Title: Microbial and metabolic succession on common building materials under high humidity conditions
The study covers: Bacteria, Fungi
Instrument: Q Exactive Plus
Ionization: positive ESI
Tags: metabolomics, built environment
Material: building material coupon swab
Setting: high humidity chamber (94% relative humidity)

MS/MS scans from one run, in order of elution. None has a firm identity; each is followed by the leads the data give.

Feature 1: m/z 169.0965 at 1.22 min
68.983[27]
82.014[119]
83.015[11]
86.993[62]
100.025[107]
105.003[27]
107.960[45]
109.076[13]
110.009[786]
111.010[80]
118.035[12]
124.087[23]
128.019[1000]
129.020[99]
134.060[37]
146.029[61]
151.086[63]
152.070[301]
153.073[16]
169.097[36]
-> Ion formula probably C8H13N2O2+. Some main peaks are unassigned, so the spectrum may be mixed.

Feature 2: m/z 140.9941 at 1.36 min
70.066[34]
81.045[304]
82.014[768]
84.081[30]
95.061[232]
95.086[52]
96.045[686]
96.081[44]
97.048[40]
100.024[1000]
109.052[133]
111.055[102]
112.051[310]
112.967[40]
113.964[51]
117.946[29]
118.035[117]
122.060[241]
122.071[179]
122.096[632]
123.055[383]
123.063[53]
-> Ion formula probably C2H6O5P+.

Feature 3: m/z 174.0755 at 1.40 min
60.045[121] "C2H6NO+ (loss of C5H6O3)"
60.056[861]
69.034[68] "C4H5O+ (loss of C3H7NO3)"
70.066[941] "C4H8N+ (loss of C3H4O4)"
72.045[50] "C3H6NO+ (loss of C4H6O3)"
72.081[117] "C4H10N+ (loss of C3H2O4)"
84.045[74] "C4H6NO+ (loss of C3H6O3)"
84.081[28]
96.045[28]
97.029[41] "C5H5O2+ (loss of C2H7NO2)"
112.087[99]
114.055[88] "C5H8NO2+ (loss of C2H4O2)"
114.103[33]
115.086[43]
116.070[1000] "C5H10NO2+ (loss of C2H2O2)"
130.097[379]
132.065[102] "C5H10NO3+ (loss of C2H2O)"
138.091[76]
156.101[702]
157.107[124]
158.092[476]
174.076[512] "C7H12NO4+ (precursor)"
-> Ion C7H12NO4+, likely [M+H]+ of C7H11NO4; structure open.
